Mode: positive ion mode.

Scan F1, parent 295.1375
DOMINANT: m/z 59.0490 [C3H7O+], 73.0282 [C3H5O2+], 89.0594 [C4H9O2+]
INTERMEDIATE: m/z 57.0697 [C4H9+], 87.0438 [C4H7O2+], 101.0593 [C5H9O2+], 102.0628, 109.1008 [C8H13+], 115.0751 [C6H11O2+], 117.0905 [C6H13O2+], 133.0855, 161.0956 [C11H13O+], 225.0426
MINOR: m/z 103.0750 [C5H11O2+], 203.1063, 221.1169
Interpretation: Ion C12H23O8+, likely [M+H]+ of C12H22O8; structure open. Confidence 0.87. It comes off at 1.5 min.

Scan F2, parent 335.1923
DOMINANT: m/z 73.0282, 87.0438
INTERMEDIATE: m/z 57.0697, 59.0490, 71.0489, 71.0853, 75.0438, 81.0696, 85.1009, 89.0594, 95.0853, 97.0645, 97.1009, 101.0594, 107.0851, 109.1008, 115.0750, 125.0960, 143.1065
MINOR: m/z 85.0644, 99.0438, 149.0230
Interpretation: Fragments with one fitting formula: 143.1065 C8H15O2+, 125.0960 C8H13O+, 115.0750 C6H11O2+, 109.1008 C8H13+, 107.0851 C8H11+, 101.0594 C5H9O2+, 97.1009 C7H13+, 97.0645 C6H9O+, 95.0853 C7H11+, 89.0594 C4H9O2+, 87.0438 C4H7O2+, 85.1009 C6H13+, 81.0696 C6H9+, 75.0438 C3H7O2+, 73.0282 C3H5O2+, 71.0853 C5H11+, 71.0489 C4H7O+, 59.0490 C3H7O+, 57.0697 C4H9+. Formula: undetermined. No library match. It comes off at 1.5 min.

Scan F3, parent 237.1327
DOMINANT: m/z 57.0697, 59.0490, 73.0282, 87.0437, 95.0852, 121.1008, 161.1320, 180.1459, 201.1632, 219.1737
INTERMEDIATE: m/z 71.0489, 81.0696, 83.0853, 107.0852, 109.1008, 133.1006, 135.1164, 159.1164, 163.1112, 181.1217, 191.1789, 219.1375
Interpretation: Precursor loses C6H12O6 to 57.0697. Fragments with one fitting formula: 87.0437 C4H7O2+, 83.0853 C6H11+, 73.0282 C3H5O2+, 71.0489 C4H7O+, 59.0490 C3H7O+, 57.0697 C4H9+. Formula: undetermined. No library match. It comes off at 1.5 min.

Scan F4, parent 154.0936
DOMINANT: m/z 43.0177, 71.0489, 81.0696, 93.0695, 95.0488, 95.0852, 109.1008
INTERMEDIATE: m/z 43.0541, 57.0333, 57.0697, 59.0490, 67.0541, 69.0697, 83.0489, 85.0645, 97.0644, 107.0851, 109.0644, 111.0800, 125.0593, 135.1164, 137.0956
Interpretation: Fragments with one fitting formula: 85.0645 C5H9O+, 71.0489 C4H7O+, 59.0490 C3H7O+, 57.0697 C4H9+, 57.0333 C3H5O+, 43.0541 C3H7+, 43.0177 C2H3O+. Formula: undetermined. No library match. It comes off at 1.5 min.

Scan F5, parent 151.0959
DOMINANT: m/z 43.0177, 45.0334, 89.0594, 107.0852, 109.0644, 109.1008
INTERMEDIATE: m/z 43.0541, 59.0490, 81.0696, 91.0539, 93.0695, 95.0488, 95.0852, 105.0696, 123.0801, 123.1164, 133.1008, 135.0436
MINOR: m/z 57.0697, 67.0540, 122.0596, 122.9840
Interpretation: Ion C6H15O4+, likely [M+H]+ of C6H14O4; structure open. It comes off at 1.5 min.

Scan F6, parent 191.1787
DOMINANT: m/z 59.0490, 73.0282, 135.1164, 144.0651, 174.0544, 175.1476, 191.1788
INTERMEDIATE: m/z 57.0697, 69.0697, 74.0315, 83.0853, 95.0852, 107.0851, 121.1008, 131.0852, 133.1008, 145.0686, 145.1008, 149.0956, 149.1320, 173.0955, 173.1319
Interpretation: Ion formula C14H23+; adduct and structure open. This ion alone may not settle the call. It comes off at 1.5 min.

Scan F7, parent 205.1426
DOMINANT: m/z 73.0282 [C3H5O2+], 87.0438 [C4H7O2+], 121.1009 [C9H13+ (loss of CH8O4)], 191.1426
INTERMEDIATE: m/z 57.0697 [C4H9+], 69.0697 [C5H9+], 73.0646 [C4H9O+], 81.0697 [C6H9+], 93.0696 [C7H9+], 95.0852 [C7H11+], 107.0852 [C8H11+ (loss of C2H10O4)], 109.1009 [C8H13+ (loss of C2H8O4)], 115.0751 [C6H11O2+ (loss of C4H10O2)], 123.1164 [C9H15+ (loss of CH6O4)], 135.1165, 145.1009, 147.1165, 149.1321, 158.0808, 187.0959, 187.1478
MINOR: m/z 160.0964
Interpretation: Ion formula C10H21O4+; adduct and structure open. Confidence 0.97. It comes off at 1.5 min.

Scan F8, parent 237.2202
DOMINANT: m/z 57.0697 [C4H9+], 59.0490 [C3H7O+], 73.0282, 87.0438, 95.0852 [C7H11+], 109.1008 [C8H13+], 121.1008 [C9H13+], 135.1165 [C10H15+], 161.1321, 201.1633, 219.1739
INTERMEDIATE: m/z 71.0489 [C4H7O+], 81.0696 [C6H9+], 83.0853 [C6H11+], 107.0853 [C8H11+], 149.1322 [C11H17+ (loss of C5H12O)], 151.1114 [C10H15O+ (loss of C6H14)], 159.1165, 163.1114, 181.1219, 191.1791 [C14H23+ (loss of C2H6O)], 219.1373
Interpretation: Ion C16H29O+, likely [M+H]+ of C16H28O; structure open. Confidence 0.90. It comes off at 1.5 min.

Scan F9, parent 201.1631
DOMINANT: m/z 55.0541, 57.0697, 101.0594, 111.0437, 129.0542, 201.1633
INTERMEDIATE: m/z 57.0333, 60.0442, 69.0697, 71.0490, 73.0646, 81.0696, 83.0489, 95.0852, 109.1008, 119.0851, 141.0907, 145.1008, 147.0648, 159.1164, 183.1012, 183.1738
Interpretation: Ion formula C15H21+; adduct and structure open. It comes off at 1.6 min.

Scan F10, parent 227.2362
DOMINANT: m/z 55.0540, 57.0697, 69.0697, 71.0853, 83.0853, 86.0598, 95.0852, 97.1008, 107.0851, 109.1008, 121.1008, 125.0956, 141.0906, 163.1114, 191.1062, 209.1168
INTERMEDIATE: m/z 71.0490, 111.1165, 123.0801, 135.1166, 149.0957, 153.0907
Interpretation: Ion C15H31O+, likely [M+H]+ of C15H30O; structure open. It comes off at 1.6 min.

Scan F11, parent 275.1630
DOMINANT: m/z 221.1166 [C13H17O3+ (loss of C4H6)], 235.1686
INTERMEDIATE: m/z 57.0697 [C4H9+], 59.0490 [C3H7O+], 60.0442, 73.0282 [C3H5O2+], 87.0437 [C4H7O2+], 159.1164 [C12H15+], 161.0955 [C11H13O+], 183.1162 [C14H15+ (loss of C3H8O3)], 236.1720
MINOR: m/z 71.0854, 109.1008, 115.0750, 159.0801, 165.0542, 171.1374, 173.1321, 177.0904, 201.1267, 217.1580, 259.1683
Interpretation: Ion formula probably C17H23O3+. Confidence 0.52. It comes off at 1.6 min.

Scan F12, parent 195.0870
DOMINANT: m/z 45.0334 [C2H5O+], 89.0594, 149.0444 [C6H5N4O+ (loss of C2H6O)], 167.0549 [C6H7N4O2+ (loss of C2H4)], 195.0871 [C8H11N4O2+ precursor]
INTERMEDIATE: m/z 57.0697 [C4H9+], 59.0490 [C3H7O+], 73.0282 [C3H5O2+], 107.0698, 121.1007, 133.0855, 135.1164, 139.0749, 139.1113, 149.1320, 150.0429, 168.0539, 169.0515, 177.0904, 177.1269, 177.1632
MINOR: m/z 95.0852
Interpretation: Ion C8H11N4O2+, likely [M+H]+ of C8H10N4O2; structure open. Confidence 0.78. It comes off at 1.6 min.

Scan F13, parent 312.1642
DOMINANT: m/z 73.0282 [C3H5O2+], 89.0594 [C4H9O2+], 133.0855, 239.1482 [C10H23O6+ (loss of C2H3NO2)]
INTERMEDIATE: m/z 57.0697 [C4H9+], 59.0490 [C3H7O+], 60.0442, 69.0696 [C5H9+], 91.0539 [C7H7+], 101.0592 [C5H9O2+], 149.0229 [C8H5O3+], 177.1118 [C8H17O4+]
MINOR: m/z 71.0854, 83.0853 [C6H11+], 87.0438, 97.1008 [C7H13+], 109.1010, 111.1166, 151.0962, 240.1518, 267.1431 [C11H23O7+ (loss of CH3NO)]
Interpretation: Ion C12H26NO8+, likely [M+NH4]+ of C12H22O8; structure open. Confidence 0.75. It comes off at 1.6 min.
Chance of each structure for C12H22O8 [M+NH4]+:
  O=COCCOCCOCCOCCOCCOC=O (in silico): 14%
  O=C(O)CCOCCOCCOCCOCCC(=O)O: 7%
  none of these: 79%

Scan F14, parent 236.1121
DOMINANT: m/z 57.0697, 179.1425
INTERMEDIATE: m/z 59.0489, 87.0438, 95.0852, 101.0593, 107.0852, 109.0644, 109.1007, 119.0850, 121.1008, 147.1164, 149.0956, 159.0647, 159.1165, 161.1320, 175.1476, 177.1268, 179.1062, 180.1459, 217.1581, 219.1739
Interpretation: Ion formula probably C9H18NO6+. It comes off at 1.6 min.

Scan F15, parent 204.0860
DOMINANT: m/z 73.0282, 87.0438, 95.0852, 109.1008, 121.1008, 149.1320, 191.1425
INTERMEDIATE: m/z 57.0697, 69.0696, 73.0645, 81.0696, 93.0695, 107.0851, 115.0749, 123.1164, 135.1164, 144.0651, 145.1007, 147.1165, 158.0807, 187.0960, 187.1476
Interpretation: Ion C8H14NO5+, likely [M+H]+ of C8H13NO5; structure open. It comes off at 1.6 min.

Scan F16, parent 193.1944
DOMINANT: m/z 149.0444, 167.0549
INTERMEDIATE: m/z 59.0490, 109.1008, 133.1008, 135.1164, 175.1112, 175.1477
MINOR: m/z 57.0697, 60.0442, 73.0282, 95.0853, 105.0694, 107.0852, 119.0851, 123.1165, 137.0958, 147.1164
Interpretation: Ion formula C14H25+; adduct and structure open. This ion alone may not settle the call. Much of the strong signal is not assigned to this ion. It comes off at 1.6 min.

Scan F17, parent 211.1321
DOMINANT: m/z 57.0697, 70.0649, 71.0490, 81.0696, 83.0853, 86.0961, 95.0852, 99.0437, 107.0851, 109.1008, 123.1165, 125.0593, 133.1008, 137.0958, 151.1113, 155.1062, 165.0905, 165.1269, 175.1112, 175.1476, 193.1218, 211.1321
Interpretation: Precursor loses H2O to 193.1218, 2 H2O to 175.1112, CH2O2 to 165.1269, C2H6O to 165.0905. Fragments with one fitting formula: 165.1269 C11H17O+, 165.0905 C10H13O2+, 155.1062 C9H15O2+, 151.1113 C10H15O+, 137.0958 C9H13O+, 125.0593 C7H9O2+, 123.1165 C9H15+, 109.1008 C8H13+, 107.0851 C8H11+, 99.0437 C5H7O2+, 95.0852 C7H11+, 86.0961 C5H12N+, 83.0853 C6H11+, 81.0696 C6H9+, 71.0490 C4H7O+, 57.0697 C4H9+. Often a marker: 86.0961 (leucine or isoleucine immonium); isomers are possible. Formula: undetermined. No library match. It comes off at 1.6 min.

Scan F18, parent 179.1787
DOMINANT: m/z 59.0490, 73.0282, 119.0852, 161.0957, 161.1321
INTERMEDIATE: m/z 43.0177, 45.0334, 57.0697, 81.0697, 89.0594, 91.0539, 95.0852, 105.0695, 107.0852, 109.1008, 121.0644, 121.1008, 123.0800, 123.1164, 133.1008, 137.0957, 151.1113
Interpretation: Ion formula probably C13H23+. This spectrum alone may not be enough to confirm it. It comes off at 1.6 min.

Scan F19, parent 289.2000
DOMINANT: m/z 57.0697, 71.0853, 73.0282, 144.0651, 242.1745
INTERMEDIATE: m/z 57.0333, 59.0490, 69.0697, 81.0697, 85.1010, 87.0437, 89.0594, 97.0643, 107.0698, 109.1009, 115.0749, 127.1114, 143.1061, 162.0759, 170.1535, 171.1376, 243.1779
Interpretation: Fragments with one fitting formula: 171.1376 C10H19O2+, 170.1535 C10H20NO+, 143.1061 C8H15O2+, 127.1114 C8H15O+, 115.0749 C6H11O2+, 109.1009 C8H13+, 107.0698 C4H11O3+, 97.0643 C6H9O+, 89.0594 C4H9O2+, 87.0437 C4H7O2+, 85.1010 C6H13+, 81.0697 C6H9+, 73.0282 C3H5O2+, 71.0853 C5H11+, 69.0697 C5H9+, 59.0490 C3H7O+, 57.0697 C4H9+, 57.0333 C3H5O+. Often a marker: 89.0594 (polyethylene glycol unit); isomers are possible. Formula: undetermined. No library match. It comes off at 1.6 min.

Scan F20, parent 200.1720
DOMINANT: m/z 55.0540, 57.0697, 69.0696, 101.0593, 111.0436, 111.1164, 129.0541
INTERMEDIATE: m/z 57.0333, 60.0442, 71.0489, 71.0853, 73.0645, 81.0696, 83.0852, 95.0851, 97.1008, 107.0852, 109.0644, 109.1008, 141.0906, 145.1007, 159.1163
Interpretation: Formula: undetermined. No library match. It comes off at 1.6 min.

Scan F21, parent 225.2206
DOMINANT: m/z 57.0697 [C4H9+], 73.0645 [C4H9O+], 127.0750, 155.0698, 207.1374
INTERMEDIATE: m/z 59.0490 [C3H7O+], 69.0697 [C5H9+], 71.0489 [C4H7O+], 71.0853 [C5H11+], 81.0696 [C6H9+], 95.0852 [C7H11+], 99.0437, 107.0851 [C8H11+], 109.0644, 109.1008 [C8H13+], 123.0800, 131.1062, 137.0957, 151.0749, 165.0905, 169.0854, 207.1013
Interpretation: Ion C15H29O+, likely [M+H]+ of C15H28O; structure open. Confidence 0.85. It comes off at 1.6 min.

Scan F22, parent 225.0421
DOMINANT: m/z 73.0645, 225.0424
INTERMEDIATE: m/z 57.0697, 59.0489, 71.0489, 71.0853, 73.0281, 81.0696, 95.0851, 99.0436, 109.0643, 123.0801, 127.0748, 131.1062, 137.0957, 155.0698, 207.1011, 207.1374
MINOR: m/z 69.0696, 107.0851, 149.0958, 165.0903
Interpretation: Fragments with one fitting formula: 127.0748 C7H11O2+, 109.0643 C7H9O+, 99.0436 C5H7O2+, 81.0696 C6H9+, 73.0645 C4H9O+, 73.0281 C3H5O2+, 71.0853 C5H11+, 71.0489 C4H7O+, 69.0696 C5H9+, 59.0489 C3H7O+, 57.0697 C4H9+. Formula: undetermined. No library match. It comes off at 1.7 min.

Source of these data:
Organism: Archangium primigenium
MS platform: Orbitrap Fusion
Method: Orbitrap Fusion
Study: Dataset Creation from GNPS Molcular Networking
